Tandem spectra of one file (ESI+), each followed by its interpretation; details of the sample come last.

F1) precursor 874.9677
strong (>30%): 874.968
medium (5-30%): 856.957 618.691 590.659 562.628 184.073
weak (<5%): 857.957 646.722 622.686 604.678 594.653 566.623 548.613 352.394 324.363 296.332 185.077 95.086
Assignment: Mass differences fit H2O to 856.957. Low-mass fragments fit 95.086 C7H11+. No formula scored well. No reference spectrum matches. RT = 74.5 min

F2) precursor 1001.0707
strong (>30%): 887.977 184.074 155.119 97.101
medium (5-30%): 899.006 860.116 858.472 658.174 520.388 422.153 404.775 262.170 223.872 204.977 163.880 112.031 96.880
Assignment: Low-mass fragments fit 155.119 C8H15N2O+, 97.101 C7H13+. No formula scored well. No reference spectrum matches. RT = 75.1 min

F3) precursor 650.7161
strong (>30%): 650.723 [C44H92NO+ precursor] 356.388 [C23H50NO+] 328.357 [C21H46NO+]
medium (5-30%): 632.706 [C44H90N+ (H2O lost)] 492.549 [C34H70N+] 366.408 [C25H52N+] 352.394 [C24H50N+] 338.378 [C23H48N+]
weak (<5%): 496.545 450.503 412.453 408.457 [C28H58N+] 324.364 310.348 295.297 282.314 [C19H40N+]
Assignment: Ion formula probably C44H92NO+. (p = 0.68). RT = 75.0 min

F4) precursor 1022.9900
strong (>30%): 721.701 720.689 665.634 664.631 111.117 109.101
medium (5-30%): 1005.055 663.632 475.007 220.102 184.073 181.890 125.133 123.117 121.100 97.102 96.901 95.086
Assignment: Ion formula probably C65H130NO6+. What was isolated is the M+2 isotope of that ion. (p = 0.70). RT = 75.6 min

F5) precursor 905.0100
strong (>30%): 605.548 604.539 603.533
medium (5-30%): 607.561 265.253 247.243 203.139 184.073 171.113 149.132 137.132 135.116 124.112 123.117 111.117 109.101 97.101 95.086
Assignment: Low-mass fragments fit 149.132 C11H17+, 135.116 C10H15+, 124.112 C8H14N+, 123.117 C9H15+, 111.117 C8H15+, 109.101 C8H13+, 97.101 C7H13+, 95.086 C7H11+. No formula scored well. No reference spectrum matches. RT = 74.9 min

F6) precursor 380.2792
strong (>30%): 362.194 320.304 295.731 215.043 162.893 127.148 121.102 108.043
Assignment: Ion formula probably C22H38NO4+. RT = 74.8 min

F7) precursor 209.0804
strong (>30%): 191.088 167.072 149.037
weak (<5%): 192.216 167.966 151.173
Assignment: Ion formula probably C11H13O4+. This scan alone may not settle the call. Some main peaks are unassigned, so the spectrum may be mixed. RT = 74.8 min

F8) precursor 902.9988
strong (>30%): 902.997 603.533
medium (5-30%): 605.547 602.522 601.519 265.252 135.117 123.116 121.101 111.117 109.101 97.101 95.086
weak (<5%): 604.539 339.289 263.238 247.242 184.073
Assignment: Low-mass fragments fit 135.117 C10H15+, 123.116 C9H15+, 121.101 C9H13+, 111.117 C8H15+, 109.101 C8H13+, 97.101 C7H13+, 95.086 C7H11+. No formula scored well. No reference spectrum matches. RT = 74.7 min

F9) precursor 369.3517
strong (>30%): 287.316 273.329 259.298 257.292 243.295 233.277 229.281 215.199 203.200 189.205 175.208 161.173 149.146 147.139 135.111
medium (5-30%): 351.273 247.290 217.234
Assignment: Ion formula C27H45+; adduct and structure open. This scan alone may not settle the call. Some main peaks are unassigned, so the spectrum may be mixed. RT = 75.6 min

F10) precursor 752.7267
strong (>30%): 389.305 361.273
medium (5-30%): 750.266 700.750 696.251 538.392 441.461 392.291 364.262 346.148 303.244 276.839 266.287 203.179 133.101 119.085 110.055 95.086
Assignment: Ion formula probably C51H94NO2+. RT = 75.7 min

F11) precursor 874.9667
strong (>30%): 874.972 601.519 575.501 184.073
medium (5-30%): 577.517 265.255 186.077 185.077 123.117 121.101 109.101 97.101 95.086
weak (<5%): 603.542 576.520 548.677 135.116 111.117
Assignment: Low-mass fragments fit 135.116 C10H15+, 123.117 C9H15+, 111.117 C8H15+, 109.101 C8H13+, 97.101 C7H13+, 95.086 C7H11+. No formula scored well. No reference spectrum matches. RT = 75.5 min

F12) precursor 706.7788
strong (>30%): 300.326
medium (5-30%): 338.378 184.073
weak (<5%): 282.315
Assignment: Formula candidates: C48H100NO+ (75% of fragment height). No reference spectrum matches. RT = 75.7 min

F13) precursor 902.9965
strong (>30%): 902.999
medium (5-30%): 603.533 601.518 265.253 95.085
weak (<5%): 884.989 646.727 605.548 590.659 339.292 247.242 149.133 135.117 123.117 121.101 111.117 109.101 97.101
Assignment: Low-mass fragments fit 149.133 C11H17+, 135.117 C10H15+, 123.117 C9H15+, 121.101 C9H13+, 111.117 C8H15+, 109.101 C8H13+, 97.101 C7H13+, 95.085 C7H11+. No formula scored well. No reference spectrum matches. RT = 75.7 min

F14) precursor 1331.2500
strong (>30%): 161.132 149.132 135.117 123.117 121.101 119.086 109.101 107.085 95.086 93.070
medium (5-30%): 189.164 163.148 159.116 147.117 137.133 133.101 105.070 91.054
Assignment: Low-mass fragments fit 163.148 C12H19+, 161.132 C12H17+, 159.116 C12H15+, 149.132 C11H17+, 147.117 C11H15+, 137.133 C10H17+, 135.117 C10H15+, 133.101 C10H13+, 123.117 C9H15+, 121.101 C9H13+, 119.086 C9H11+, 109.101 C8H13+, 107.085 C8H11+, 105.070 C8H9+, 95.086 C7H11+, 93.070 C7H9+, 91.054 C7H7+. Commonly read as 91.054 (benzyl or tropylium), though other structures fit. No formula scored well. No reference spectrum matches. RT = 75.5 min

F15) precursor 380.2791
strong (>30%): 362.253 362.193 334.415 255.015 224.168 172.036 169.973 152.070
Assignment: Likely formula C22H37NO4 ([M+H]+, ion C22H38NO4+). RT = 75.8 min

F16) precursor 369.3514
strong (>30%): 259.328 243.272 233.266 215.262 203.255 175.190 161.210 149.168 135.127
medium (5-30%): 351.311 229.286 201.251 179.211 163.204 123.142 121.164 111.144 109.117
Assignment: Ion formula C27H45+; adduct and structure open. This scan alone may not settle the call. Some main peaks are unassigned, so the spectrum may be mixed. RT = 74.5 min

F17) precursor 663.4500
strong (>30%): 551.327 [C34H48O4P+] 495.266 [C30H40O4P+] 356.388
medium (5-30%): 607.392 [C38H56O4P+ (C4H8 lost)] 439.202 [C26H32O4P+] 357.392 338.378 97.101 [C7H13+] 95.086 [C7H11+]
weak (<5%): 663.456 [C42H64O4P+ precursor] 354.373 340.393 339.382 123.117 111.117 109.101 [C8H13+]
Assignment: Tentatively Tris(2,4-di-tert-butylphenyl)phosphate, CC(C)(C)c1ccc(OP(=O)(Oc2ccc(C(C)(C)C)cc2C(C)(C)C)Oc2ccc(C(C)(C)C)cc2C(C)(C)C)c(C(C)(C)C)c1 or a related isomer (C42H63O4P, [M+H]+). (p = 0.65). RT = 75.8 min.
Structure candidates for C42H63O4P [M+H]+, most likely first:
Tris(2,4-di-tert-butylphenyl)phosphate, CC(C)(C)c1ccc(OP(=O)(Oc2ccc(C(C)(C)C)cc2C(C)(C)C)Oc2ccc(C(C)(C)C)cc2C(C)(C)C)c(C(C)(C)C)c1, p=48%
not listed, p=52%

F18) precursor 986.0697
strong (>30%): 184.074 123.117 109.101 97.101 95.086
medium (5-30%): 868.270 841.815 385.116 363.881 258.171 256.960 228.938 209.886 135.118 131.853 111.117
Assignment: Low-mass fragments fit 135.118 C10H15+, 123.117 C9H15+, 111.117 C8H15+, 109.101 C8H13+, 97.101 C7H13+, 95.086 C7H11+. No formula scored well. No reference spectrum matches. RT = 76.0 min

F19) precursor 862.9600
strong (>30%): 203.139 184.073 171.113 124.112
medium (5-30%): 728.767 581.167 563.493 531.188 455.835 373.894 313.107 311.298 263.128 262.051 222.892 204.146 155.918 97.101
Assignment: Low-mass fragments fit 124.112 C8H14N+, 97.101 C7H13+. No formula scored well. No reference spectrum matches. RT = 74.4 min

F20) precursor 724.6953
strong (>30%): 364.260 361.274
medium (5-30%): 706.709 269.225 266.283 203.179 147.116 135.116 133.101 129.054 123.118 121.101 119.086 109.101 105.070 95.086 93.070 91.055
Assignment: Ion formula probably C49H90NO2+. This scan alone may not settle the call. RT = 75.1 min

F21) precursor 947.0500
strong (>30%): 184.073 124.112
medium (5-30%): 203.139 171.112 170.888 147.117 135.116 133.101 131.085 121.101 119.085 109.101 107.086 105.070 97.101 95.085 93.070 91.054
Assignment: Low-mass fragments fit 147.117 C11H15+, 133.101 C10H13+, 131.085 C10H11+, 124.112 C8H14N+, 121.101 C9H13+, 119.085 C9H11+, 107.086 C8H11+, 105.070 C8H9+, 97.101 C7H13+, 95.085 C7H11+, 93.070 C7H9+, 91.054 C7H7+. Commonly read as 91.054 (benzyl or tropylium), though other structures fit. No formula scored well. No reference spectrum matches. RT = 75.6 min

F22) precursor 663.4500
strong (>30%): 644.704 607.391 [C38H56O4P+ (C4H8 lost)] 551.326 [C34H48O4P+] 495.264 [C30H40O4P+] 356.389 352.395 350.377 323.333 [C22H43O+]
medium (5-30%): 439.187 282.312 97.101 [C7H13+] 95.086 [C7H11+]
Assignment: Tentatively Tris(2,4-di-tert-butylphenyl)phosphate, CC(C)(C)c1ccc(OP(=O)(Oc2ccc(C(C)(C)C)cc2C(C)(C)C)Oc2ccc(C(C)(C)C)cc2C(C)(C)C)c(C(C)(C)C)c1 or a related isomer (C42H63O4P, [M+H]+). (p = 0.62). RT = 74.6 min.
Structure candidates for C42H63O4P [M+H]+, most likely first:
Tris(2,4-di-tert-butylphenyl)phosphate, CC(C)(C)c1ccc(OP(=O)(Oc2ccc(C(C)(C)C)cc2C(C)(C)C)Oc2ccc(C(C)(C)C)cc2C(C)(C)C)c(C(C)(C)C)c1, p=31%
not listed, p=69%

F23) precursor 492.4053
strong (>30%): 484.122 175.113 [C12H15O+] 137.132 [C10H17+] 109.101 [C8H13+] 95.086 [C7H11+]
medium (5-30%): 431.281 353.666 133.826 112.002 [C4H2NO3+] 111.023 106.928
Assignment: Ion formula probably C30H54NO4+. This scan alone may not settle the call. (p = 0.68). RT = 75.3 min

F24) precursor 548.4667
strong (>30%): 264.269 [C18H34N+] 109.101 [C8H13+] 102.127 [C6H16N+]
medium (5-30%): 530.536 421.793 397.749 308.294 [C20H38NO+] 306.142 255.959 255.806 229.079 154.197 151.075 [C9H11O2+] 135.117 [C10H15+] 121.101 [C9H13+] 97.101 [C7H13+] 95.086 [C7H11+]
Assignment: Ion formula probably C34H62NO4+. (p = 0.74). RT = 75.2 min

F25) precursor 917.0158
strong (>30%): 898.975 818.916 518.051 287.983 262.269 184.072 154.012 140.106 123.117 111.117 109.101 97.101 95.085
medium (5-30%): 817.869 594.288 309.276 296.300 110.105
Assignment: Low-mass fragments fit 123.117 C9H15+, 111.117 C8H15+, 109.101 C8H13+, 97.101 C7H13+, 95.085 C7H11+. No formula scored well. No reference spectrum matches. RT = 75.2 min

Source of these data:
Organism: Mus musculus; MERS coronavirus
MS platform: LTQ Orbitrap Velos
Study design: Lipidomics of lungs from hDPP4 transgenic mice infected with mouse-adapted icMERS-CoV at two doses, compared with mock-infected controls, sampled on days 2, 4 and 7. The study is part of a multi-omics compendium of host responses to viral infection.
Material: lung
Strain: C57BL/6J-hDPP4
Dose: 5x10^6 pfu
Treatment: icMERS-CoV MA1 infection, 5x10^6 pfu
Method: lipidomics LC-MS/MS positive mode, LTQ Orbitrap Velos, HSS T3
Time: day 7
Title: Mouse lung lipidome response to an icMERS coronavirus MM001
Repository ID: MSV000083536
